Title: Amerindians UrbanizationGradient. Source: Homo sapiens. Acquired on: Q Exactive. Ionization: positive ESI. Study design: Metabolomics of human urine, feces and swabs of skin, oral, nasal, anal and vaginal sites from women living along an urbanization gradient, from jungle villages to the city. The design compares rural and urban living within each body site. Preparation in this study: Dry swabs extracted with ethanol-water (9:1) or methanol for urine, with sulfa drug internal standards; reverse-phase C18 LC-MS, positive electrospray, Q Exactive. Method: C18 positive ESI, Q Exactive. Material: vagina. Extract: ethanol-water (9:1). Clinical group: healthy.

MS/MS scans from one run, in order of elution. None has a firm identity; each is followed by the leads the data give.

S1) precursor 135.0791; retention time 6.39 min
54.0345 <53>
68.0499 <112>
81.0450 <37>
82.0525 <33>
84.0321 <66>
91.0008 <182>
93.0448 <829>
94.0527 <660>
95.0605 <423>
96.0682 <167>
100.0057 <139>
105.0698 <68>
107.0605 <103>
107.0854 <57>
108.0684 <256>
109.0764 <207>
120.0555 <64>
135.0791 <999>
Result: Precursor loses HCN to 108.0684. Small ions: 120.0555 C6H6N3+, 107.0854 C8H11+, 107.0605 C6H7N2+, 105.0698 C8H9+, 95.0605 C5H7N2+, 93.0448 C5H5N2+, 68.0499 C4H6N+.

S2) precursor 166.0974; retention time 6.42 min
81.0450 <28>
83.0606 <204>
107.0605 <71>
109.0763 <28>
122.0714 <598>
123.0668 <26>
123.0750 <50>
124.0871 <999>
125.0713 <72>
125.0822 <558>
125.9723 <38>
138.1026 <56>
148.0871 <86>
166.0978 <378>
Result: Ion C8H12N3O+, likely [M+H]+ of C8H11N3O; structure open. (p = 0.88).
Peak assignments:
83.0606 C4H7N2+ (C4H5NO lost)
107.0605 C6H7N2+ (C2H5NO lost)
122.0714 C6H8N3+ (C2H4O lost)
124.0871 C6H10N3+ (C2H2O lost)
125.0713 C6H9N2O+ (C2H3N lost)
138.1026 C7H12N3+ (CO lost)
148.0871 C8H10N3+ (H2O lost)
166.0978 C8H12N3O+ (precursor)
Possible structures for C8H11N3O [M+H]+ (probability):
N-[(2-methylpyrimidin-4-yl)methyl]acetamide, CC(=O)NCc1ccnc(C)n1 (0.05)
CC(=O)Cc1cnc(C)nc1N (in silico) (0.05)
Cc1ncc(CCC=O)c(N)n1 (in silico) (0.03)
something else (0.87)

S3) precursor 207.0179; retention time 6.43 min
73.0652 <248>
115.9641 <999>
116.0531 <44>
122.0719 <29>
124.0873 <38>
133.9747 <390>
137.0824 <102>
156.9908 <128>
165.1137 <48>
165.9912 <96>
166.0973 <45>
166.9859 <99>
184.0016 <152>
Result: Likely inorganic or metal-containing ion. (p = 0.80)

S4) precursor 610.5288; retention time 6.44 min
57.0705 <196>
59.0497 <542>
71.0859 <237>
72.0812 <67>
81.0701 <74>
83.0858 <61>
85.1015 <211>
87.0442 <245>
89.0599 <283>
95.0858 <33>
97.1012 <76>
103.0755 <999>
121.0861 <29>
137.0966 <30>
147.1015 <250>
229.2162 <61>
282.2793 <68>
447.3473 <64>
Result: Ion C33H72NO8+, likely [M+NH4]+ of C33H68O8; structure open. This scan alone may not settle the call. (p = 0.73).
Peak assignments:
57.0705 C4H9+
59.0497 C3H7O+
71.0859 C5H11+
81.0701 C6H9+
83.0858 C6H11+
85.1015 C6H13+
87.0442 C4H7O2+
97.1012 C7H13+
103.0755 C5H11O2+
147.1015 C7H15O3+
229.2162 C14H29O2+
282.2793 C18H36NO+
Possible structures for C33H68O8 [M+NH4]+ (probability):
CCCCCCCCCCCCCCCOCC(C)OCC(C)OCC(C)OCC(C)OCCOCCOCCO (0.14)
CCCCCCCCCCCCCCOCC(C)OCC(C)OCC(C)OCC(C)OCC(C)OCCOCCO (0.08)
something else (0.78)

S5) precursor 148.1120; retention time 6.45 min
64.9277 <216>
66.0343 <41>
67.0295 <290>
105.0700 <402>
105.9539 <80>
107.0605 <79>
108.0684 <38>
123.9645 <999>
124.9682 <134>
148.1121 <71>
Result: Composition C10H14N+; not identified further. This scan alone may not settle the call. Much of the strong signal is not assigned to this ion.

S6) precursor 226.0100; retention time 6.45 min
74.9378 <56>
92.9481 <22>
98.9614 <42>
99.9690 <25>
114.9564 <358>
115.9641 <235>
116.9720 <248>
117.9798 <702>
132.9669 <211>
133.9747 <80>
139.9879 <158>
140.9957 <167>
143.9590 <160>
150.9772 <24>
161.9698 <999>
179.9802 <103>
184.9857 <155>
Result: Likely inorganic or metal-containing ion. (p = 0.80)

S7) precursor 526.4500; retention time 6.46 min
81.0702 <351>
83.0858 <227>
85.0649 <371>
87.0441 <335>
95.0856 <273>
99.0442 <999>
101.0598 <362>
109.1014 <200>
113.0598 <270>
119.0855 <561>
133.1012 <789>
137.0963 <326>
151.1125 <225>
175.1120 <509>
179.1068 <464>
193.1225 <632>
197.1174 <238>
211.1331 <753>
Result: Small ions: 151.1125 C10H15O+, 137.0963 C9H13O+, 119.0855 C9H11+, 109.1014 C8H13+, 99.0442 C5H7O2+, 95.0856 C7H11+, 87.0441 C4H7O2+, 83.0858 C6H11+, 81.0702 C6H9+.

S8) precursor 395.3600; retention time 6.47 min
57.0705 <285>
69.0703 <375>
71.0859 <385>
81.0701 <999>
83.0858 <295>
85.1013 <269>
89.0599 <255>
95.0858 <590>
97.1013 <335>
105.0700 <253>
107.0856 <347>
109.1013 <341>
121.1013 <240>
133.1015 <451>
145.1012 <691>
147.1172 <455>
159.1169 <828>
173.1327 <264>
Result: Small ions: 173.1327 C13H17+, 159.1169 C12H15+, 147.1172 C11H15+, 145.1012 C11H13+, 109.1013 C8H13+, 107.0856 C8H11+, 105.0700 C8H9+, 97.1013 C7H13+, 95.0858 C7H11+, 89.0599 C4H9O2+, 85.1013 C6H13+, 83.0858 C6H11+, 81.0701 C6H9+, 71.0859 C5H11+, 69.0703 C5H9+, 57.0705 C4H9+. Often a marker: 89.0599 (polyethylene glycol unit); isomers are possible.

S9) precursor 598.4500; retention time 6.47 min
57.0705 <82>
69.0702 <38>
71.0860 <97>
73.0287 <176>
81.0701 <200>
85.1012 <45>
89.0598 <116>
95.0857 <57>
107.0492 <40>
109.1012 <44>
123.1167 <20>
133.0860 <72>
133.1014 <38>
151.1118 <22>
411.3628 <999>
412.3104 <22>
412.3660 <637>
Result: Ion formula probably C30H64NO10+. This scan alone may not settle the call.

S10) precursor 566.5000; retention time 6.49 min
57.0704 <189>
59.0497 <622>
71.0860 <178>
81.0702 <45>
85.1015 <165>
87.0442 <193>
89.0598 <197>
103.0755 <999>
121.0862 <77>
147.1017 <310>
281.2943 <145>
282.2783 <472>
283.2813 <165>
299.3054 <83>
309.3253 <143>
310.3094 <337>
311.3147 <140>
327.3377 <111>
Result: Ion formula probably C31H68NO7+. (p = 0.57).
Peak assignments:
57.0704 C4H9+
59.0497 C3H7O+
71.0860 C5H11+
81.0702 C6H9+
85.1015 C6H13+
87.0442 C4H7O2+
103.0755 C5H11O2+
147.1017 C7H15O3+
282.2783 C18H36NO+
310.3094 C20H40NO+

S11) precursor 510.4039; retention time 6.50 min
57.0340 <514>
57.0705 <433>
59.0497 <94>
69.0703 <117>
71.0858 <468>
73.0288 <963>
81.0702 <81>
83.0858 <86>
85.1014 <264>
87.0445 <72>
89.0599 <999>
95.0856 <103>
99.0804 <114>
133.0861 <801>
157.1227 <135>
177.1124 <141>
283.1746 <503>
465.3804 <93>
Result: Small ions: 157.1227 C9H17O2+, 95.0856 C7H11+, 89.0599 C4H9O2+, 87.0445 C4H7O2+, 85.1014 C6H13+, 83.0858 C6H11+, 81.0702 C6H9+, 73.0288 C3H5O2+, 71.0858 C5H11+, 69.0703 C5H9+, 59.0497 C3H7O+, 57.0705 C4H9+, 57.0340 C3H5O+. Often a marker: 89.0599 (polyethylene glycol unit); isomers are possible.

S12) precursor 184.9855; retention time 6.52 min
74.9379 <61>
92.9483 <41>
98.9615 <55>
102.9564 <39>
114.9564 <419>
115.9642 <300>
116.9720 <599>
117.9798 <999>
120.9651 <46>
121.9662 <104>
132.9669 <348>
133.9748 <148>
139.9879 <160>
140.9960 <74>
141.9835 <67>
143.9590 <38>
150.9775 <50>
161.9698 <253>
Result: Likely inorganic or metal-containing ion. (p = 0.80)

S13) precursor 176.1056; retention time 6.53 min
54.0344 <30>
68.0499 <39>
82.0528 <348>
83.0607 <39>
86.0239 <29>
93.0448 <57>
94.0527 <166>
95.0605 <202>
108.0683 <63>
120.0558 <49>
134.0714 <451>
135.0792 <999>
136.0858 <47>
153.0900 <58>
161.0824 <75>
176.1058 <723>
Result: Small ions: 134.0714 C7H8N3+.

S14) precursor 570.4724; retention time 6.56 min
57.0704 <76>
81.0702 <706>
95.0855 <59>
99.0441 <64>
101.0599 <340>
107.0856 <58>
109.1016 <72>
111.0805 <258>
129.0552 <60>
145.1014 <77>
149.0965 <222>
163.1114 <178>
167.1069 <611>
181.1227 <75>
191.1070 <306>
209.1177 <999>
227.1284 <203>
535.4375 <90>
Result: Ion C33H64NO6+, likely [M+NH4]+ of C33H60O6; structure open. Another ion of the same compound would help confirm this. (p = 0.85).
Peak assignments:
57.0704 C4H9+
81.0702 C6H9+
95.0855 C7H11+
99.0441 C5H7O2+
101.0599 C5H9O2+
107.0856 C8H11+
109.1016 C8H13+
111.0805 C7H11O+
129.0552 C6H9O3+
145.1014 C11H13+
149.0965 C10H13O+
163.1114 C11H15O+
167.1069 C10H15O2+
181.1227 C11H17O2+
191.1070 C12H15O2+
209.1177 C12H17O3+
227.1284 C12H19O4+
535.4375 C33H59O5+ (H2O + NH3 lost)

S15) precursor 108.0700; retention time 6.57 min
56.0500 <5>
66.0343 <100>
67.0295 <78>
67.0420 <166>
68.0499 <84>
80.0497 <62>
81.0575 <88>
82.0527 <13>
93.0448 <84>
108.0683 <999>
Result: Small ions: 93.0448 C5H5N2+, 80.0497 C5H6N+, 68.0499 C4H6N+, 67.0295 C3H3N2+, 66.0343 C4H4N+.

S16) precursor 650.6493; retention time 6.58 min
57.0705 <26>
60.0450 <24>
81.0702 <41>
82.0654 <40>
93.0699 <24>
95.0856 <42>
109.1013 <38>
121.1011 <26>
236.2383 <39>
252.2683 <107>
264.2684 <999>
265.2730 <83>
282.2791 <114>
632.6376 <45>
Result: A weak lead: Cer 42:1;O2, C42H83NO3, [M+H]+. (p = 0.58).
Peak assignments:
81.0702 C6H9+
82.0654 C5H8N+
95.0856 C7H11+
252.2683 C17H34N+
264.2684 C18H34N+
282.2791 C18H36NO+
632.6376 C42H82NO2+ (H2O lost)

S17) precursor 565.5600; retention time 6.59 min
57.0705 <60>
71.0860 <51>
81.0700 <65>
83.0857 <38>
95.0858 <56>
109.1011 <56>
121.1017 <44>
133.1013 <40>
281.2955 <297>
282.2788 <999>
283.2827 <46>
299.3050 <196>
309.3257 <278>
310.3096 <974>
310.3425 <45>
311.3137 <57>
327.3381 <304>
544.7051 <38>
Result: Small ions: 109.1011 C8H13+, 95.0858 C7H11+, 81.0700 C6H9+, 71.0860 C5H11+, 57.0705 C4H9+.

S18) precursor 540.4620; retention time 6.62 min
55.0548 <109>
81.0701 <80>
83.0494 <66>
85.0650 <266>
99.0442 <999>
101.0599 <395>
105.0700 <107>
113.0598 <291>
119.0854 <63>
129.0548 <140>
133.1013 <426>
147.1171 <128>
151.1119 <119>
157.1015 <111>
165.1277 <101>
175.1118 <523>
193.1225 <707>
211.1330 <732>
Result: Ion formula probably C32H62NO5+. (p = 0.58).
Peak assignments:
55.0548 C4H7+
81.0701 C6H9+
83.0494 C5H7O+
85.0650 C5H9O+
99.0442 C5H7O2+
101.0599 C5H9O2+
105.0700 C8H9+
113.0598 C6H9O2+
119.0854 C9H11+
129.0548 C6H9O3+
147.1171 C11H15+
151.1119 C10H15O+
157.1015 C12H13+
165.1277 C11H17O+
175.1118 C12H15O+
193.1225 C12H17O2+
211.1330 C12H19O3+

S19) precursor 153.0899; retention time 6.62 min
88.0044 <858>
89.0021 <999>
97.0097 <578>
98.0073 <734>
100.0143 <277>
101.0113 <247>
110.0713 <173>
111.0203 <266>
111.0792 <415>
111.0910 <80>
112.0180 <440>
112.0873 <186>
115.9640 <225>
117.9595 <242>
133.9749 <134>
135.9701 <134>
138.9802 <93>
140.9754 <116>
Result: Precursor loses C2H2O to 111.0792. Small ions: 111.0910 C6H11N2+, 110.0713 C5H8N3+. Often a marker: 110.0713 (histidine immonium); isomers are possible.

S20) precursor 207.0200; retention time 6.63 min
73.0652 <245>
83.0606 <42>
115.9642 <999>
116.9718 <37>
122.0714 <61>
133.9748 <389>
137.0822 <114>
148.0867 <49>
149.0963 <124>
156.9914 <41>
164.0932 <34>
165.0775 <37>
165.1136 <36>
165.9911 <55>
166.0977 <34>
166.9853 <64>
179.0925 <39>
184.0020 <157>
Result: Unknown.

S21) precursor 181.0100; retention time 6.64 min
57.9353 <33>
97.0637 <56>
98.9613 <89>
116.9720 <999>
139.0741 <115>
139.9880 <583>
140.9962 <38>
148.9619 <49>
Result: Likely inorganic or metal-containing ion. This scan alone may not settle the call. (p = 0.78)

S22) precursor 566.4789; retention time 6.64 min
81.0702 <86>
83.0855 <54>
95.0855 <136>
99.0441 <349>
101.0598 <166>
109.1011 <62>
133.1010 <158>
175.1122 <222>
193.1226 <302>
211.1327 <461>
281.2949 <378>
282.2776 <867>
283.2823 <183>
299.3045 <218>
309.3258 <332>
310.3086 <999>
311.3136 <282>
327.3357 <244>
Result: Ion formula probably C34H64NO5+. This spectrum alone may not be enough to confirm it.

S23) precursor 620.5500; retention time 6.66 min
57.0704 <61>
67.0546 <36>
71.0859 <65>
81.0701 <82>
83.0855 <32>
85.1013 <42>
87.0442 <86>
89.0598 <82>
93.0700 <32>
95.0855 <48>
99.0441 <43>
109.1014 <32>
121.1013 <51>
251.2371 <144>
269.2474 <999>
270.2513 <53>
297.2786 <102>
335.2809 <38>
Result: Small ions: 89.0598 C4H9O2+, 87.0442 C4H7O2+, 81.0701 C6H9+, 71.0859 C5H11+, 57.0704 C4H9+.

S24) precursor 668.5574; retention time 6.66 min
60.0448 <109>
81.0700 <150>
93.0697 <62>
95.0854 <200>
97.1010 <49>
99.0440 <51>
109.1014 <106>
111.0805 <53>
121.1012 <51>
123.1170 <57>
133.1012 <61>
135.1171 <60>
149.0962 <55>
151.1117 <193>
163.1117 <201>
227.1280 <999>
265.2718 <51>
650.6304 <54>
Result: Formula candidates: C43H74NO4+, score 0.21. Small ions: 135.1171 C10H15+, 123.1170 C9H15+, 109.1014 C8H13+, 95.0854 C7H11+, 93.0697 C7H9+, 81.0700 C6H9+, 60.0448 C2H6NO+.

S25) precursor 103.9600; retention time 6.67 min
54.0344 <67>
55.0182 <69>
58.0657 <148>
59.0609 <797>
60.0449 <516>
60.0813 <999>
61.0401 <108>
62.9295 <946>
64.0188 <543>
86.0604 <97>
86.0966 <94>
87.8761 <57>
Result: No annotation.
